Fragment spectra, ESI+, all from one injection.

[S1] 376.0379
{308.0131, 999} C11H13Cl3N3O+ (loss of C4H4O)
{308.9827, 60}
Interpretation: Tentatively Prochloraz, CCCN(CCOc1c(Cl)cc(Cl)cc1Cl)C(=O)n1ccnc1 (C15H16Cl3N3O2, [M+H]+). Class: Phenol ethers. A better scan would help confirm this. Confidence 0.69. Eluted at 48.9 min. CE 35.
Possible structures for C15H16Cl3N3O2 [M+H]+ (probability): Prochloraz, CCCN(CCOc1c(Cl)cc(Cl)cc1Cl)C(=O)n1ccnc1 0.69; something else 0.31

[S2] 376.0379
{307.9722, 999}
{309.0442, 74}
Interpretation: The ion is C15H17Cl3N3O2+. A better scan would help confirm this. Much of the strong signal is not assigned to this ion. Eluted at 48.9 min. CE 35.

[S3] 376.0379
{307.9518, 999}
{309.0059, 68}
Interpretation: The ion is C15H17Cl3N3O2+. A better scan would help confirm this. Much of the strong signal is not assigned to this ion. Eluted at 48.9 min. CE 35.

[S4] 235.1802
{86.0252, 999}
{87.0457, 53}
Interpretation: Best ion formula, uncertain: C14H23N2O+. Much of the strong signal is not assigned to this ion. Eluted at 49.0 min. CE 35.

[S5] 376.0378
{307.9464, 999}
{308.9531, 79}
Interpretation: The ion is C15H17Cl3N3O2+. A better scan would help confirm this. Much of the strong signal is not assigned to this ion. Eluted at 49.0 min. CE 35.

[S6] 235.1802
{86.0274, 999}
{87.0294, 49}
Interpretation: Best ion formula, uncertain: C14H23N2O+. Much of the strong signal is not assigned to this ion. Eluted at 49.0 min. CE 35.

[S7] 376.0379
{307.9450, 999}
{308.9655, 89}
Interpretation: The ion is C15H17Cl3N3O2+. A better scan would help confirm this. Much of the strong signal is not assigned to this ion. Eluted at 49.0 min. CE 35.

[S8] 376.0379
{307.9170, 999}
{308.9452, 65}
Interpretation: The ion is C15H17Cl3N3O2+. A better scan would help confirm this. Much of the strong signal is not assigned to this ion. Eluted at 49.0 min. CE 35.

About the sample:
Study organism: Cucurbita maxima
MS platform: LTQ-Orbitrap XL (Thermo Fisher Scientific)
This injection: isolate: KDRI2022_SE67_CM0001; treatment: boiled; organism: Cucurbita maxima
Data set: LC-MS analysis of boiled squash
Accession: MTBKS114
